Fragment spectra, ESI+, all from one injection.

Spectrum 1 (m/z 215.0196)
strong (>30%): 123.0440 [C7H7O2+ (loss of C2H4S2)] 139.0208 [C7H7OS+ (loss of C2H4OS)] 167.0158 [C8H7O2S+ (loss of CH4S)] 171.0479 [C8H11O2S+ (loss of CS)] 181.0313 [C9H9O2S+ (loss of H2S)] 215.0192 [C9H11O2S2+ (precursor)]
medium (5-30%): 91.0536 [C7H7+] 95.0489 [C6H7O+] 97.0109 [C5H5S+] 111.0264 [C6H7S+] 121.0647 [C8H9O+ (loss of CH2OS2)] 124.0505 125.0418 [C7H9S+ (loss of C2H2O2S)] 135.0255 [C8H7S+ (loss of CH4O2S)] 149.0598 [C9H9O2+ (loss of H2S2)] 155.0168 [C7H7O2S+ (loss of C2H4S)] 156.9788 [C6H5OS2+ (loss of C3H6O)] 168.0228 169.0300 170.0386 182.0388 199.9947
C9H11O2S2+; most likely C9H10O2S2 as [M+H]+. No structure assigned. Estimated probability 0.84. Retention 288 s.
Ranked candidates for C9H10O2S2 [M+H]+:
  CSC1=C(SC)C(=O)C(C)=CC1=O 0.15
  CSC1=CC(=O)C(C)=C(SC)C1=O (in silico) 0.08
  CSC1=CC(=O)C(SC)=C(C)C1=O (in silico) 0.04
  something else 0.73

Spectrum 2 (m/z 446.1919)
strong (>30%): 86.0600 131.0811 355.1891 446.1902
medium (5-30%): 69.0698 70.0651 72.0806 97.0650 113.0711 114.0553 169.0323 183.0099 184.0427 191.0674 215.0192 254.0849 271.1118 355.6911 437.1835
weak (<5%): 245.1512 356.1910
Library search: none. No confident formula. By mass alone: 114.0553 C5H8NO2+, 113.0711 C5H9N2O+, 86.0600 C4H8NO+, 72.0806 C4H10N+, 70.0651 C4H8N+, 69.0698 C5H9+. Retention 265 s.

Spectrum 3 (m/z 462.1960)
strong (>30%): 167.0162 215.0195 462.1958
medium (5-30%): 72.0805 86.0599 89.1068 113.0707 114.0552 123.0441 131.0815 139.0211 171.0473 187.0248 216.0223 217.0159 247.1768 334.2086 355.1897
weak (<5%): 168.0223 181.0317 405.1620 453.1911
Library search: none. No confident formula. By mass alone: 114.0552 C5H8NO2+, 113.0707 C5H9N2O+, 89.1068 C4H13N2+, 86.0599 C4H8NO+, 72.0805 C4H10N+. Retention 286 s.

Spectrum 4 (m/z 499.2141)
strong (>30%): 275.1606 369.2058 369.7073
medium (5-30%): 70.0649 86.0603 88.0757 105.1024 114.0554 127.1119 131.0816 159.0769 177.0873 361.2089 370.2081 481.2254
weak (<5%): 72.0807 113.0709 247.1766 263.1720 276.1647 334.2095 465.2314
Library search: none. No confident formula. By mass alone: 114.0554 C5H8NO2+, 105.1024 C4H13N2O+, 88.0757 C4H10NO+, 86.0603 C4H8NO+, 70.0649 C4H8N+. Retention 297 s.

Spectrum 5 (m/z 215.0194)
strong (>30%): 123.0441 [C7H7O2+ (loss of C2H4S2)] 139.0210 [C7H7OS+ (loss of C2H4OS)] 167.0161 [C8H7O2S+ (loss of CH4S)] 171.0476 [C8H11O2S+ (loss of CS)] 215.0190 [C9H11O2S2+ (precursor)]
medium (5-30%): 95.0489 [C6H7O+] 97.0105 [C5H5S+] 107.0494 [C7H7O+] 111.0260 [C6H7S+] 121.0106 [C7H5S+ (loss of C2H6O2S)] 124.0505 125.0060 [C6H5OS+ (loss of C3H6OS)] 151.0208 [C8H7OS+ (loss of CH4OS)] 154.0437 155.0159 [C7H7O2S+ (loss of C2H4S)] 156.0218 156.9783 [C6H5OS2+ (loss of C3H6O)] 168.0202 169.0315 [C8H9O2S+ (loss of CH2S)] 170.0393 172.0008 187.0238 [C8H11OS2+ (loss of CO)]
Ion formula probably C9H11O2S2+. This spectrum alone may not be enough to confirm it. Estimated probability 0.74. Retention 68 s.
Ranked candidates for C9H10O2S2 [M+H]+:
  CSC1=C(SC)C(=O)C(C)=CC1=O 0.14
  CSC1=CC(=O)C(C)=C(SC)C1=O (in silico) 0.05
  something else 0.81

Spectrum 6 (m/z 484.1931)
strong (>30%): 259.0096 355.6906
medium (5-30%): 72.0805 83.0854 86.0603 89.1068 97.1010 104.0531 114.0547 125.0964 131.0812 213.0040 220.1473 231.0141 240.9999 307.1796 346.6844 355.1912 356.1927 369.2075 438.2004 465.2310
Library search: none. No confident formula. By mass alone: 114.0547 C5H8NO2+, 97.1010 C7H13+, 89.1068 C4H13N2+, 86.0603 C4H8NO+, 83.0854 C6H11+, 72.0805 C4H10N+. Retention 288 s.

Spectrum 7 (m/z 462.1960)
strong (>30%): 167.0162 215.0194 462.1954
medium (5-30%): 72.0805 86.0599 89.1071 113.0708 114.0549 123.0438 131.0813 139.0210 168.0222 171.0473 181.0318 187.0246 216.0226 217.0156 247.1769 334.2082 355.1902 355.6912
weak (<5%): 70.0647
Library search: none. No confident formula. By mass alone: 114.0549 C5H8NO2+, 113.0708 C5H9N2O+, 89.1071 C4H13N2+, 86.0599 C4H8NO+, 72.0805 C4H10N+. Retention 263 s.

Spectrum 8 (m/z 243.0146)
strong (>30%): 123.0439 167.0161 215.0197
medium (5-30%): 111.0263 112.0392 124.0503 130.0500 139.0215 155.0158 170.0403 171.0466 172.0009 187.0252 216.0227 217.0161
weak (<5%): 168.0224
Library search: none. Tentative formulas, best first: C10H11O3S2+, score 0.83. If right, neutral C10H10O3S2, [M+H]+. Under C10H11O3S2+: peaks explained: 215.0197 C9H11O2S2+, 187.0252 C8H11OS2+, 171.0466 C8H11O2S+, 167.0161 C8H7O2S+, 155.0158 C7H7O2S+, 139.0215 C7H7OS+, 123.0439 C7H7O2+, 111.0263 C6H7S+. Neutral losses: CO to 215.0197. Retention 269 s.

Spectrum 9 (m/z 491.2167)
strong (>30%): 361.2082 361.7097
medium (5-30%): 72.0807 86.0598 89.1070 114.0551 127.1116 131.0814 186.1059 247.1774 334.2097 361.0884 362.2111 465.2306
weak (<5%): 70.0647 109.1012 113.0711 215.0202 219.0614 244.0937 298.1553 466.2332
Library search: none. No confident formula. By mass alone: 114.0551 C5H8NO2+, 89.1070 C4H13N2+, 86.0598 C4H8NO+, 72.0807 C4H10N+. Retention 296 s.

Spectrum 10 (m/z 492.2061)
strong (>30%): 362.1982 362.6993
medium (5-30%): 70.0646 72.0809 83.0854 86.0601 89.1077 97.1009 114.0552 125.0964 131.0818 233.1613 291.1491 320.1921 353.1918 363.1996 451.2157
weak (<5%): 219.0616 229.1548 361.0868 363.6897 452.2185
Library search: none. No confident formula. By mass alone: 114.0552 C5H8NO2+, 97.1009 C7H13+, 89.1077 C4H13N2+, 86.0601 C4H8NO+, 83.0854 C6H11+, 72.0809 C4H10N+, 70.0646 C4H8N+. Retention 278 s.

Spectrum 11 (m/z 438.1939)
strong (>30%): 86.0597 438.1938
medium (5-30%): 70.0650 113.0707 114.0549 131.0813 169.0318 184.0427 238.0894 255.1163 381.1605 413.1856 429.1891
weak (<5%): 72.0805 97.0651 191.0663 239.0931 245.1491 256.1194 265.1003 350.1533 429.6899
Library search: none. No confident formula. By mass alone: 114.0549 C5H8NO2+, 113.0707 C5H9N2O+, 86.0597 C4H8NO+, 72.0805 C4H10N+, 70.0650 C4H8N+. Retention 275 s.

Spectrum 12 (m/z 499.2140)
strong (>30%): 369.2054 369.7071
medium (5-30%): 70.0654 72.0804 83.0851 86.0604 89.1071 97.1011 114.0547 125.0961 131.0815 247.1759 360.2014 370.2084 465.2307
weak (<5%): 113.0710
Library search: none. No confident formula. By mass alone: 114.0547 C5H8NO2+, 97.1011 C7H13+, 89.1071 C4H13N2+, 86.0604 C4H8NO+, 83.0851 C6H11+, 72.0804 C4H10N+, 70.0654 C4H8N+. Retention 241 s.

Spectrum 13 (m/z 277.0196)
strong (>30%): 231.0148 [C9H11O3S2+ (loss of CH2O2)] 259.0101 [C10H11O4S2+ (loss of H2O)]
medium (5-30%): 123.0444 [C7H7O2+] 137.0052 [C7H5OS+] 139.0212 [C7H7OS+] 167.0161 [C8H7O2S+] 168.0237 169.0323 [C8H9O2S+] 169.9853 181.0322 [C9H9O2S+ (loss of CH4O3S)] 183.0112 [C8H7O3S+ (loss of C2H6O2S)] 184.0191 197.9807 198.0347 198.9883 [C8H7O2S2+ (loss of C2H6O3)] 213.0048 [C9H9O2S2+ (loss of CH2O2 + H2O)] 214.0121 215.9914 232.0191 260.0127 277.0205 [C10H13O5S2+ (precursor)]
weak (<5%): 151.0220
Ion formula probably C10H13O5S2+. Estimated probability 0.77. Retention 233 s.

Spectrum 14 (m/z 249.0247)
strong (>30%): 184.0189 231.0148 [C9H11O3S2+ (loss of H2O)]
medium (5-30%): 123.0441 [C7H7O2+] 137.0059 [C7H5OS+] 139.0387 [C7H7O3+] 149.0058 [C8H5OS+] 151.0388 [C8H7O3+ (loss of CH6OS2)] 155.0160 [C7H7O2S+ (loss of C2H6O2S)] 165.0009 [C8H5O2S+ (loss of CH8O2S)] 166.0079 167.0159 [C8H7O2S+ (loss of CH6O2S)] 168.0239 183.0115 [C8H7O3S+ (loss of CH6OS)] 185.0209 215.9909 232.0176
weak (<5%): 127.0202 [C6H7OS+] 138.0130 198.9887 [C8H7O2S2+ (loss of CH6O2)] 200.9675 214.0122 233.0123
C9H13O4S2+; most likely C9H12O4S2 as [M+H]+. No structure assigned. Estimated probability 0.89. Retention 203 s.

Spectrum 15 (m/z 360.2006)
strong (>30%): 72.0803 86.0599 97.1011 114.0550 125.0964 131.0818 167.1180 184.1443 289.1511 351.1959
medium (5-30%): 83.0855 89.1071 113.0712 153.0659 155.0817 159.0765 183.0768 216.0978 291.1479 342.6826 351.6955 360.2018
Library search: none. No confident formula. By mass alone: 114.0550 C5H8NO2+, 113.0712 C5H9N2O+, 97.1011 C7H13+, 89.1071 C4H13N2+, 86.0599 C4H8NO+, 83.0855 C6H11+, 72.0803 C4H10N+. Retention 282 s.

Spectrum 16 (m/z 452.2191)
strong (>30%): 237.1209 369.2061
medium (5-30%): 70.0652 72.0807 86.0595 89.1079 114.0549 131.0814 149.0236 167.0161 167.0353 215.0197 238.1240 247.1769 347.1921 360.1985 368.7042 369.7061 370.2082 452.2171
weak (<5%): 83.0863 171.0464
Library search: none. No confident formula. By mass alone: 114.0549 C5H8NO2+, 89.1079 C4H13N2+, 86.0595 C4H8NO+, 72.0807 C4H10N+, 70.0652 C4H8N+. Retention 265 s.

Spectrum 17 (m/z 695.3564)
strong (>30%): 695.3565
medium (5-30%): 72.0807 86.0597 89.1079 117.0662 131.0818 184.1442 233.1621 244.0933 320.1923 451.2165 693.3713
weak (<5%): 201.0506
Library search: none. No confident formula. By mass alone: 89.1079 C4H13N2+, 86.0597 C4H8NO+, 72.0807 C4H10N+. Retention 75 s.

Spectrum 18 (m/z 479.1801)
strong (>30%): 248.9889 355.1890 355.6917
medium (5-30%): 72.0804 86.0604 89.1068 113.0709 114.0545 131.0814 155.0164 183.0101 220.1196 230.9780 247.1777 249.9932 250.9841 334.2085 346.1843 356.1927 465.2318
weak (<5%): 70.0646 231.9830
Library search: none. No confident formula. By mass alone: 114.0545 C5H8NO2+, 113.0709 C5H9N2O+, 89.1068 C4H13N2+, 86.0604 C4H8NO+, 72.0804 C4H10N+. Retention 289 s.

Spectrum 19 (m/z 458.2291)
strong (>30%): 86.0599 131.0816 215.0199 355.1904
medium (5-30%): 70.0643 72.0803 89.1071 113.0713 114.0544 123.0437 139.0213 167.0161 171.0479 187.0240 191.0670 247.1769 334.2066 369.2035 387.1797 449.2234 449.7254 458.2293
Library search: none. Tentative formulas, best first: C24H32N3O6+, score 0.11. By mass alone: 113.0713 C5H9N2O+, 89.1071 C4H13N2+, 86.0599 C4H8NO+, 72.0803 C4H10N+, 70.0643 C4H8N+. Retention 265 s.

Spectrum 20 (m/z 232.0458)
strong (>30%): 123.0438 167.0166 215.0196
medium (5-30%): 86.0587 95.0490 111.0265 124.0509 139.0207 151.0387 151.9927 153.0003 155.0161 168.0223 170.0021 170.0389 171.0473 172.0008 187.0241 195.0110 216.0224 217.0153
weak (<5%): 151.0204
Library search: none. No confident formula. Neutral losses: NH3 to 215.0196. By mass alone: 86.0587 C4H8NO+. Retention 70 s.

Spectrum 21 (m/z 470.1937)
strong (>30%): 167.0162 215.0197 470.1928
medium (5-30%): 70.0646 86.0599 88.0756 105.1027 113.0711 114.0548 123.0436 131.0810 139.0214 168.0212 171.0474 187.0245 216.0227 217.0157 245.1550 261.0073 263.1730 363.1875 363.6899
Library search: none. No confident formula. By mass alone: 114.0548 C5H8NO2+, 113.0711 C5H9N2O+, 105.1027 C4H13N2O+, 88.0756 C4H10NO+, 86.0599 C4H8NO+, 70.0646 C4H8N+. Retention 263 s.

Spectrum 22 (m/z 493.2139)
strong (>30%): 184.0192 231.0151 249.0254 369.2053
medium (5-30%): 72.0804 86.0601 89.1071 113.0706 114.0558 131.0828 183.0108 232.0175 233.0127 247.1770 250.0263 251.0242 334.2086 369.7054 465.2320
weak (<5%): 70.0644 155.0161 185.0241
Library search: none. No confident formula. By mass alone: 114.0558 C5H8NO2+, 113.0706 C5H9N2O+, 89.1071 C4H13N2+, 86.0601 C4H8NO+, 72.0804 C4H10N+. Retention 202 s.

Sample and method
Organism or sample type: Burkholderia cenocepacia
MS platform: impact II
Run details: medium: M9 minimal medium; method: positive mode, impact II; strain: K56-2; genotype: hmgA mutant (pyomelanin-producing)
Title: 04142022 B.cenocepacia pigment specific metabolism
